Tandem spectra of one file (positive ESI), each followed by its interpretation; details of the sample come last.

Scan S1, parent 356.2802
{"ions": [[356.280, 1.000, "C20H38NO4+ (precursor)"], [123.117, 0.300, "C9H15+"], [169.086, 0.287, "C9H13O3+"], [81.071, 0.283], [95.086, 0.270, "C7H11+"], [109.101, 0.179, "C8H13+"], [83.086, 0.171, "C6H11+"], [99.044, 0.158, "C5H7O2+"], [107.087, 0.158], [254.211, 0.157], [125.096, 0.157, "C8H13O+"], [123.081, 0.153, "C8H11O+"], [101.060, 0.152, "C5H9O2+"], [137.060, 0.150, "C8H9O2+"], [93.070, 0.144, "C7H9+"], [121.102, 0.134, "C9H13+"], [140.143, 0.130], [183.138, 0.128, "C11H19O2+"], [111.044, 0.125, "C6H7O2+"], [109.065, 0.125, "C7H9O+"], [307.095, 0.124], [111.081, 0.122, "C7H11O+"], [141.093, 0.113], [97.065, 0.113, "C6H9O+"], [105.070, 0.102, "C8H9+"], [155.107, 0.099, "C9H15O2+"], [153.093, 0.099], [147.117, 0.099, "C11H15+"]]}
Best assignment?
Tentative composition C20H38NO4+. This scan alone may not settle the call. Observed at 3.9 min.

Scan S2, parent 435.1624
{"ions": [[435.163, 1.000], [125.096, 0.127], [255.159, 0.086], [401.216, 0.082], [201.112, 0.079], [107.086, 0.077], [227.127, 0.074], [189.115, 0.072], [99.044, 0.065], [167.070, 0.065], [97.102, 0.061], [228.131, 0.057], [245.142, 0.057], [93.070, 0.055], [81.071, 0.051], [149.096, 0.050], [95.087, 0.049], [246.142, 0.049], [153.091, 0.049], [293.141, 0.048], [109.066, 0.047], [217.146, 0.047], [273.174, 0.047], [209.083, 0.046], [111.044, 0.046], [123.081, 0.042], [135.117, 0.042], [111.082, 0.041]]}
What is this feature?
Tentative composition C20H28NaO9+. This ion alone may not settle the call. Observed at 3.9 min.

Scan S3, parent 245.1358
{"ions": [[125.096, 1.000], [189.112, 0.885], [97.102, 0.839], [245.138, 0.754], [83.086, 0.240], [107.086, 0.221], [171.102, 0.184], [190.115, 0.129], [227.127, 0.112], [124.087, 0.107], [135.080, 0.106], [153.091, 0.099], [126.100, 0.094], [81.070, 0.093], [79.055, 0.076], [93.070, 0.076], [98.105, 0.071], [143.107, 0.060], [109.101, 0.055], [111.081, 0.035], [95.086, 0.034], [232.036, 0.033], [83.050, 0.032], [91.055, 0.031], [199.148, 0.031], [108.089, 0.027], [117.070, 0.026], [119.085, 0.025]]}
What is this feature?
Neutral losses: H2O to 227.127. Small ions: 171.102 C9H15O3+, 124.087 C6H10N3+, 109.101 C8H13+, 107.086 C8H11+, 93.070 C7H9+, 83.086 C6H11+, 81.070 C6H9+, 79.055 C6H7+. Ranked ion formulas (unconfirmed): C10H22NaO5+ (score 0.42, explains 85%). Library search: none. Observed at 4.0 min.

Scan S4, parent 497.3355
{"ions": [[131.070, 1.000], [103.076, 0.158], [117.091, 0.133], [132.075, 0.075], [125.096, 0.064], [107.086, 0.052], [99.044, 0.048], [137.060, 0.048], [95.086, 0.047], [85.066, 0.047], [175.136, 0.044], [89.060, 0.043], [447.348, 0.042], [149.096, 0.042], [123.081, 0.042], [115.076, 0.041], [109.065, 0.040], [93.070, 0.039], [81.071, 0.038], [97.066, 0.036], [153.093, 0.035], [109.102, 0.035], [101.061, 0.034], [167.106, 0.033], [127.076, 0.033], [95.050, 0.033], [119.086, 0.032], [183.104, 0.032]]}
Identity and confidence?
Small ions: 131.070 C6H11O3+, 125.096 C8H13O+, 117.091 C6H13O2+, 107.086 C8H11+, 103.076 C5H11O2+. Ranked ion formulas (unconfirmed): C23H50N2O7P+ (score 0.08, explains 84%). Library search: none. Observed at 4.0 min.

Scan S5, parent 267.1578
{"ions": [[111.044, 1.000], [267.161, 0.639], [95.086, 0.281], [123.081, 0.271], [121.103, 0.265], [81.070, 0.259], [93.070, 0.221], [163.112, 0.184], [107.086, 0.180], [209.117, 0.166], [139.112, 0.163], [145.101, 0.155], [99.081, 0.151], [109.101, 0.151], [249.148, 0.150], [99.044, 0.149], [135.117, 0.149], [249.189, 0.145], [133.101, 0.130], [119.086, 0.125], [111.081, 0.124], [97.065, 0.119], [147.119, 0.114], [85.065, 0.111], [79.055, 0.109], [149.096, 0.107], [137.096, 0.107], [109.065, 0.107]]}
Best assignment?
Neutral losses: H2O to 249.148, C5H8O4 to 135.117. Small ions: 163.112 C11H15O+, 149.096 C10H13O+, 145.101 C11H13+, 139.112 C9H15O+, 137.096 C9H13O+, 135.117 C10H15+, 133.101 C10H13+, 123.081 C8H11O+, 119.086 C9H11+, 111.081 C7H11O+, 111.044 C6H7O2+, 109.101 C8H13+, 109.065 C7H9O+, 107.086 C8H11+, 99.081 C6H11O+, 99.044 C5H7O2+, 97.065 C6H9O+, 95.086 C7H11+, 93.070 C7H9+, 85.065 C5H9O+, 81.070 C6H9+, 79.055 C6H7+. No formula scored well. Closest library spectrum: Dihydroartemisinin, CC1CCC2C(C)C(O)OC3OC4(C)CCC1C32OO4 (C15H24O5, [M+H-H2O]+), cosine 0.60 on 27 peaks; too weak to name it. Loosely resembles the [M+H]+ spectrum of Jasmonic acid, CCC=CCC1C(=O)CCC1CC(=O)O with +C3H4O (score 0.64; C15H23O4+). Observed at 4.0 min.

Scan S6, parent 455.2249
{"ions": [[455.225, 1.000, "C21H36NaO9+ (precursor)"], [211.094, 0.206, "C9H16NaO4+"], [267.120, 0.169, "C12H20NaO5+"], [245.138, 0.045, "C12H21O5+"], [189.112, 0.041, "C9H17O4+"], [125.096, 0.040, "C8H13O+"], [268.124, 0.026], [212.097, 0.024], [97.102, 0.024, "C7H13+"], [171.102, 0.013, "C9H15O3+"], [107.086, 0.010, "C8H11+"], [101.060, 0.010, "C5H9O2+"], [153.091, 0.006], [83.086, 0.006], [246.141, 0.005], [135.080, 0.005], [99.044, 0.005]]}
Annotation?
Tentative composition C21H36NaO9+. Observed at 4.0 min.

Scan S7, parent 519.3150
{"ions": [[519.315, 1.000, "C24H48NaO10+ (precursor)"], [447.293, 0.668, "C21H44NaO8+ (loss of C3H4O2)"], [448.296, 0.195], [449.299, 0.025], [227.127, 0.019], [125.094, 0.017], [89.059, 0.013], [107.084, 0.010], [389.250, 0.010], [123.079, 0.010], [189.110, 0.010], [429.283, 0.009], [95.084, 0.009], [111.079, 0.009], [99.043, 0.009], [109.100, 0.008], [149.096, 0.008], [133.101, 0.008], [213.111, 0.008], [153.091, 0.008], [133.084, 0.008], [81.069, 0.008], [83.048, 0.007], [121.100, 0.007], [387.198, 0.007], [245.137, 0.007]]}
Identity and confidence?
C24H48NaO10+; most likely C24H48O10 as [M+Na]+. No structure assigned. Likely class: Carboxylic acids and derivatives. Observed at 4.0 min.
Candidates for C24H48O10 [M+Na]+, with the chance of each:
0.22 CC(O)COC(C)COC(C)COC(C)COC(C)COC(C)COC(C)COCCC(=O)O
0.04 CC(O)COC(C)COC(C)COC(C)COC(C)COC(C)COC(C)COC(C)C(=O)O (in silico)
0.03 CCCCCCCOCCOCCOCCOCCOCCOCCOCCOCCC(=O)O
0.03 CC(CO)OCC(C)OCC(C)OCC(C)OCC(C)OCC(C)OCC(C)OCCC(=O)O (in silico)
0.68 something else

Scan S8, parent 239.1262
{"ions": [[239.125, 1.000, "C11H20NaO4+ (precursor)"], [105.034, 0.542, "C7H5O+"], [163.075, 0.519], [221.153, 0.329], [209.117, 0.240], [95.086, 0.215, "C7H11+"], [81.071, 0.144, "C6H9+"], [123.081, 0.119, "C8H11O+"], [109.065, 0.108, "C7H9O+"], [107.086, 0.100, "C8H11+"], [119.087, 0.098], [203.143, 0.091], [93.070, 0.091, "C7H9+"], [175.151, 0.090], [109.102, 0.085, "C8H13+"], [95.050, 0.083, "C6H7O+"], [164.079, 0.081], [121.103, 0.080], [193.159, 0.079], [111.081, 0.077, "C7H11O+"], [105.072, 0.076], [153.091, 0.074, "C9H13O2+ (loss of C2H7NaO2)"], [198.185, 0.073], [85.065, 0.072, "C5H9O+"], [133.101, 0.070, "C10H13+"], [149.098, 0.070], [181.122, 0.068, "C11H17O2+ (loss of H3NaO2)"], [99.081, 0.067, "C6H11O+"]]}
What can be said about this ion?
C11H20NaO4+; most likely C11H20O4 as [M+Na]+. No structure assigned. This ion alone may not settle the call. Observed at 4.0 min.

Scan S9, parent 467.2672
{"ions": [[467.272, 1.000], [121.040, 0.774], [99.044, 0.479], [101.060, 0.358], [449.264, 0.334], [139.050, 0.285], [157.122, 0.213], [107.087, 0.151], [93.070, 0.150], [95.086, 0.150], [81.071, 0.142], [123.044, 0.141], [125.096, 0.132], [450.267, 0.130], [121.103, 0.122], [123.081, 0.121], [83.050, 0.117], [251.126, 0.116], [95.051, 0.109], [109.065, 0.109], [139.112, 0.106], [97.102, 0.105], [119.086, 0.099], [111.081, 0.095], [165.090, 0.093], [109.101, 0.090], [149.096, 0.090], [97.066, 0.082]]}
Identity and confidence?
Small ions: 157.122 C9H17O2+, 149.096 C10H13O+, 139.112 C9H15O+, 139.050 C6H7N2O2+, 125.096 C8H13O+, 123.081 C8H11O+, 119.086 C9H11+, 111.081 C7H11O+, 109.101 C8H13+, 109.065 C7H9O+, 101.060 C5H9O2+, 99.044 C5H7O2+, 97.102 C7H13+, 95.086 C7H11+, 93.070 C7H9+, 83.050 C5H7O+, 81.071 C6H9+. No formula scored well. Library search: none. Observed at 4.0 min.

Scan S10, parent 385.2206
{"ions": [[95.086, 1.000, "C7H11+"], [385.222, 0.645, "C20H33O7+ (precursor)"], [125.096, 0.483, "C8H13O+"], [282.243, 0.449], [97.102, 0.401, "C7H13+"], [189.112, 0.348, "C9H17O4+"], [99.044, 0.287, "C5H7O2+"], [83.086, 0.270, "C6H11+"], [227.127, 0.240, "C12H19O4+"], [107.086, 0.236, "C8H11+"], [109.102, 0.230, "C8H13+"], [284.258, 0.184], [81.070, 0.175, "C6H9+"], [111.081, 0.166, "C7H11O+"], [93.070, 0.160, "C7H9+"], [123.081, 0.122, "C8H11O+"], [79.055, 0.119, "C6H7+"], [159.104, 0.118], [175.099, 0.109], [137.060, 0.105, "C8H9O2+"], [88.076, 0.102], [97.065, 0.101, "C6H9O+"], [151.114, 0.100], [96.089, 0.100], [105.070, 0.095, "C8H9+"], [135.081, 0.094, "C9H11O+"], [153.091, 0.092, "C9H13O2+"], [266.248, 0.091]]}
Identity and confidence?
Tentative composition C20H33O7+. This ion alone may not settle the call. Observed at 4.0 min.

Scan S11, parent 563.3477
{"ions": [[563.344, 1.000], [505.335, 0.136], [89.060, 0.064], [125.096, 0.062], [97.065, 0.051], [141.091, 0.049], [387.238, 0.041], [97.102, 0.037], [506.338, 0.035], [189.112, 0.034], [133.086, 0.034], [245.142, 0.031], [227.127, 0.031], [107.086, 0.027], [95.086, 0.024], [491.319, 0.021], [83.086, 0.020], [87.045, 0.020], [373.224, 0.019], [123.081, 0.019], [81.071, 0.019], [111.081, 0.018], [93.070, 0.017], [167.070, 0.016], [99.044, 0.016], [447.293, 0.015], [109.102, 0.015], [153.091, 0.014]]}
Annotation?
Small ions: 141.091 C8H13O2+, 133.086 C6H13O3+, 125.096 C8H13O+, 123.081 C8H11O+, 111.081 C7H11O+, 109.102 C8H13+, 107.086 C8H11+, 99.044 C5H7O2+, 97.102 C7H13+, 97.065 C6H9O+, 95.086 C7H11+, 93.070 C7H9+, 89.060 C4H9O2+, 87.045 C4H7O2+, 83.086 C6H11+. Commonly read as 133.086 (polyethylene glycol unit), 89.060 (polyethylene glycol unit), though other structures fit. No formula scored well. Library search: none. Observed at 4.0 min.

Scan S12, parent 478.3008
{"ions": [[125.096, 1.000, "C8H13O+"], [107.086, 0.672, "C8H11+"], [99.045, 0.590, "C5H7O2+"], [95.086, 0.521, "C7H11+"], [109.065, 0.495, "C7H9O+"], [81.071, 0.475], [83.050, 0.469, "C5H7O+"], [123.081, 0.430, "C8H11O+"], [101.060, 0.426, "C5H9O2+"], [163.114, 0.410], [109.102, 0.385, "C8H13+"], [149.096, 0.382, "C10H13O+"], [135.082, 0.379], [227.127, 0.377, "C12H19O4+"], [95.050, 0.371, "C6H7O+"], [89.061, 0.368], [133.101, 0.368, "C10H13+"], [93.071, 0.361], [85.065, 0.344, "C5H9O+"], [165.091, 0.342, "C10H13O2+"], [121.103, 0.331], [119.087, 0.331], [153.091, 0.331, "C9H13O2+"], [111.081, 0.325, "C7H11O+"], [147.117, 0.308, "C11H15+"], [105.070, 0.303, "C8H9+"], [143.107, 0.288, "C8H15O2+"], [87.045, 0.283, "C4H7O2+"]]}
Which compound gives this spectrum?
Tentative composition C23H44NO9+. Observed at 4.0 min.

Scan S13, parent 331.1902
{"ions": [[203.107, 1.000, "C13H15O2+"], [331.192, 0.928, "C20H27O4+ (precursor)"], [204.110, 0.180], [167.070, 0.169, "C9H11O3+"], [137.060, 0.155, "C8H9O2+"], [95.086, 0.109, "C7H11+"], [81.070, 0.096, "C6H9+"], [149.060, 0.082, "C9H9O2+"], [227.143, 0.076, "C16H19O+"], [215.107, 0.075, "C14H15O2+"], [121.101, 0.068, "C9H13+"], [145.065, 0.068, "C10H9O+"], [171.081, 0.067, "C12H11O+"], [93.070, 0.059, "C7H9+"], [109.102, 0.058, "C8H13+"], [99.044, 0.057, "C5H7O2+"], [107.086, 0.050, "C8H11+"], [313.182, 0.048], [131.086, 0.046, "C10H11+"], [133.101, 0.044, "C10H13+"], [149.096, 0.044, "C10H13O+"], [119.086, 0.043, "C9H11+"], [285.184, 0.043], [145.101, 0.043, "C11H13+"], [288.099, 0.043], [157.101, 0.041, "C12H13+"], [125.096, 0.041, "C8H13O+"], [277.217, 0.040]]}
Identity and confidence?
[M+H]+ of C20H26O4; a weak lead is 15-Hydroxy-7-oxodehydroabietic acid, CC(C)(O)c1ccc2c(c1)C(=O)CC1C(C)(C(=O)O)CCCC21C or something close to it. Observed at 4.0 min.
Candidates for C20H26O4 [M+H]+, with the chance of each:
0.20 15-Hydroxy-7-oxodehydroabietic acid, CC(C)(O)c1ccc2c(c1)C(=O)CC1C(C)(C(=O)O)CCCC21C
0.80 something else

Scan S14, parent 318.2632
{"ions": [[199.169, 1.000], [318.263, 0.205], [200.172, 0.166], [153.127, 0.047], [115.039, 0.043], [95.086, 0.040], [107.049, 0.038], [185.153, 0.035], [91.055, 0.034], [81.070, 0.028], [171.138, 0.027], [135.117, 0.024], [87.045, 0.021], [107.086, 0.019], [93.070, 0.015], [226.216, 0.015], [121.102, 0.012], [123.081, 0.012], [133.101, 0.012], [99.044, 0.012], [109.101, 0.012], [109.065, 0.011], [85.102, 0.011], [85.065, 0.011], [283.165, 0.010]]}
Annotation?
Ranked ion formulas (unconfirmed): C17H36NO4+ (score 0.57, explains 90%). Under C17H36NO4+: main product ions: 199.169 C12H23O2+, 153.127 C10H17O+, 115.039 C5H7O3+, 95.086 C7H11+. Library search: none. Observed at 4.1 min.

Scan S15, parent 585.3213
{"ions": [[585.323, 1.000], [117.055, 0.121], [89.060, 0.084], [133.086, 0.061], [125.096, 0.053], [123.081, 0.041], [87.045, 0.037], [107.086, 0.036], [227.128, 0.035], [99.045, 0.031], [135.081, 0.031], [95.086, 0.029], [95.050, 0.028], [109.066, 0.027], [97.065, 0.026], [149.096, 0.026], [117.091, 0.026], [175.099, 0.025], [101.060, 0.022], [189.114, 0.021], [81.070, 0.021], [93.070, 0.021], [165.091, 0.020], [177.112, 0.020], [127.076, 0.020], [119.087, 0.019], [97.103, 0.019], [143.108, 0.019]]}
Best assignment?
Small ions: 149.096 C10H13O+, 135.081 C9H11O+, 133.086 C6H13O3+, 127.076 C7H11O2+, 125.096 C8H13O+, 123.081 C8H11O+, 117.091 C6H13O2+, 117.055 C5H9O3+, 107.086 C8H11+, 101.060 C5H9O2+, 99.045 C5H7O2+, 97.065 C6H9O+, 95.086 C7H11+, 95.050 C6H7O+, 93.070 C7H9+, 89.060 C4H9O2+, 87.045 C4H7O2+, 81.070 C6H9+. Commonly read as 133.086 (polyethylene glycol unit), 89.060 (polyethylene glycol unit), though other structures fit. No formula scored well. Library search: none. Observed at 4.1 min.

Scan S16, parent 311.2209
{"ions": [[293.210, 1.000], [95.086, 0.453, "C7H11+"], [311.224, 0.422, "C18H31O4+ (precursor)"], [125.096, 0.420, "C8H13O+"], [81.070, 0.407, "C6H9+"], [107.086, 0.374, "C8H11+"], [275.205, 0.370], [99.081, 0.356, "C6H11O+"], [109.101, 0.334, "C8H13+"], [159.080, 0.330, "C11H11O+"], [93.070, 0.321, "C7H9+"], [121.101, 0.307, "C9H13+"], [163.112, 0.303, "C11H15O+"], [97.102, 0.277, "C7H13+"], [139.112, 0.258, "C9H15O+"], [123.081, 0.254, "C8H11O+"], [83.087, 0.244], [294.213, 0.233], [151.112, 0.229, "C10H15O+"], [95.050, 0.228, "C6H7O+"], [155.107, 0.227, "C9H15O2+"], [149.096, 0.226, "C10H13O+"], [119.086, 0.220, "C9H11+"], [137.096, 0.206, "C9H13O+"], [133.101, 0.192, "C10H13+"], [105.070, 0.185, "C8H9+"], [109.065, 0.179, "C7H9O+"], [135.118, 0.168]]}
Identity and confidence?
Ion formula C18H31O4+; adduct and structure open. May be an in-source fragment. Observed at 4.1 min.

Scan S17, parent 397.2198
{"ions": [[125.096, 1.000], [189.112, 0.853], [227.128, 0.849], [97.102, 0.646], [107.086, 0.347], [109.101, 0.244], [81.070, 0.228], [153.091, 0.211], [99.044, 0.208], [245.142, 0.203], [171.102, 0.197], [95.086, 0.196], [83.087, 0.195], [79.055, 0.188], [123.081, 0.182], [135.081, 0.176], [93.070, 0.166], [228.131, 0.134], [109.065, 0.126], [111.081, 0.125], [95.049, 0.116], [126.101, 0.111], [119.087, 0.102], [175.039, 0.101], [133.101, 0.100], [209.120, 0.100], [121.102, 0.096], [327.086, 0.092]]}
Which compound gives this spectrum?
Small ions: 171.102 C9H15O3+, 135.081 C9H11O+, 133.101 C10H13+, 125.096 C8H13O+, 123.081 C8H11O+, 121.102 C9H13+, 111.081 C7H11O+, 109.101 C8H13+, 109.065 C7H9O+, 107.086 C8H11+, 99.044 C5H7O2+, 97.102 C7H13+, 95.086 C7H11+, 95.049 C6H7O+, 93.070 C7H9+, 81.070 C6H9+, 79.055 C6H7+. Ranked ion formulas (unconfirmed): C19H34NaO7+ (score 0.28, explains 88%). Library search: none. Observed at 4.1 min.

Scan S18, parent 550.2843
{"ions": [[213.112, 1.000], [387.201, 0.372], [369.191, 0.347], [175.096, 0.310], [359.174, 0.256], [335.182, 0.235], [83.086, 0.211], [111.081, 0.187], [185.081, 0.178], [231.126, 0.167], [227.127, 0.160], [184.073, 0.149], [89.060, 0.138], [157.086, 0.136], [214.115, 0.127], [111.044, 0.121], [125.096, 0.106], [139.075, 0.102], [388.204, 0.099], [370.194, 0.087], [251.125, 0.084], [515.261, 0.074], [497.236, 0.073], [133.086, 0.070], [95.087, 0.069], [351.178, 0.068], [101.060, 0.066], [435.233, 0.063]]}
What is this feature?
Small ions: 157.086 C8H13O3+, 133.086 C6H13O3+, 125.096 C8H13O+, 111.081 C7H11O+, 111.044 C6H7O2+, 101.060 C5H9O2+, 89.060 C4H9O2+, 83.086 C6H11+. No formula scored well. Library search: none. Observed at 4.1 min.

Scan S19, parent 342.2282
{"ions": [[189.112, 1.000, "C9H17O4+"], [95.086, 0.656, "C7H11+"], [249.185, 0.604, "C16H25O2+ (loss of C2H7NO3)"], [125.096, 0.547, "C8H13O+"], [76.040, 0.410, "C2H6NO2+"], [182.118, 0.392, "C10H16NO2+"], [97.102, 0.383, "C7H13+"], [228.123, 0.322, "C11H18NO4+"], [193.159, 0.320, "C13H21O+"], [268.196, 0.314], [107.086, 0.284, "C8H11+"], [123.081, 0.277, "C8H11O+"], [200.128, 0.273, "C10H18NO3+"], [175.148, 0.270, "C13H19+"], [243.099, 0.250], [83.086, 0.237, "C6H11+"], [267.200, 0.233], [98.985, 0.225], [109.101, 0.224, "C8H13+"], [171.102, 0.221, "C9H15O3+"], [93.070, 0.215, "C7H9+"], [324.217, 0.211, "C18H30NO4+ (loss of H2O)"], [143.010, 0.210], [81.070, 0.198, "C6H9+"], [121.101, 0.196, "C9H13+"], [250.189, 0.194], [101.098, 0.157], [133.101, 0.131, "C10H13+"]]}
Annotation?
A weak lead: FA 16:2;O2 amide of glycine, C18H31NO5, [M+H]+. Observed at 4.1 min.

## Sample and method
Listed for the study as a whole: Homo sapiens, environmental samples
Mass spectrometer: Orbitrap (Q-Exactive)
Preparation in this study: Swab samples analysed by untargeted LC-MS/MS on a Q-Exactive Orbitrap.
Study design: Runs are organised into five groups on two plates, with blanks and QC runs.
Run details: material: swab
